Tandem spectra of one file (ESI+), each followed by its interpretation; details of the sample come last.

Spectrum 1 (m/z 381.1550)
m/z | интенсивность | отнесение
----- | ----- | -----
363.1432 | 72 | C19H23O7+
317.1401 | 112 | 
299.1281 | 81 | C18H19O4+
281.1174 | 70 | C18H17O3+
276.1299 | 41 | 
275.1276 | 258 | C16H19O4+
205.1221 | 366 | C13H17O2+
201.1268 | 42 | C14H17O+
191.1071 | 52 | 
187.1125 | 74 | 
183.1166 | 58 | C14H15+
177.1263 | 67 | C12H17O+
163.0738 | 65 | C10H11O2+
160.1186 | 116 | 
159.1152 | 999 | C12H15+
159.0277 | 76 | C6H7O5+
147.0780 | 96 | C10H11O+
145.0994 | 42 | C11H13+
-> Best ion formula, uncertain: C19H25O8+. This ion alone may not settle the call. RT = 2.8 min

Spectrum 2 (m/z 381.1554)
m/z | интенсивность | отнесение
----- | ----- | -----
363.1436 | 61 | C19H23O7+
317.1394 | 137 | 
299.1265 | 65 | C18H19O4+
281.1150 | 36 | 
275.1274 | 201 | C16H19O4+
205.1221 | 338 | C13H17O2+
201.1259 | 45 | C14H17O+
187.1085 | 64 | C13H15O+
183.1145 | 54 | C14H15+
177.1254 | 91 | C12H17O+
169.0998 | 56 | C13H13+
163.0740 | 100 | C10H11O2+
160.1185 | 104 | 
159.1155 | 999 | C12H15+
159.0265 | 81 | C6H7O5+
147.0781 | 129 | C10H11O+
145.0991 | 48 | C11H13+
117.0651 | 46 | 
-> Best ion formula, uncertain: C19H25O8+. This ion alone may not settle the call. RT = 2.8 min

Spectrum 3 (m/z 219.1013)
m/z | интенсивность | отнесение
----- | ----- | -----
219.1008 | 999 | C13H15O3+ (precursor)
203.1077 | 119 | 
192.1101 | 16 | 
191.1060 | 103 | C12H15O2+
174.0985 | 34 | 
173.0955 | 181 | C12H13O+
164.0782 | 12 | 
163.0743 | 119 | C10H11O2+
156.0855 | 12 | 
155.0836 | 60 | C12H11+
146.1035 | 16 | 
146.0726 | 9 | 
145.0979 | 70 | 
143.1062 | 23 | 
125.0932 | 27 | 
117.0674 | 13 | C9H9+
115.0512 | 7 | 
97.0974 | 17 | 
-> Ion formula C13H15O3+; adduct and structure open. This scan alone may not settle the call. RT = 2.8 min

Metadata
Organism: Homo sapiens
Mass spectrometer: maXis
Material: urine
Clinical group: healthy
Project: DrugMetabolism
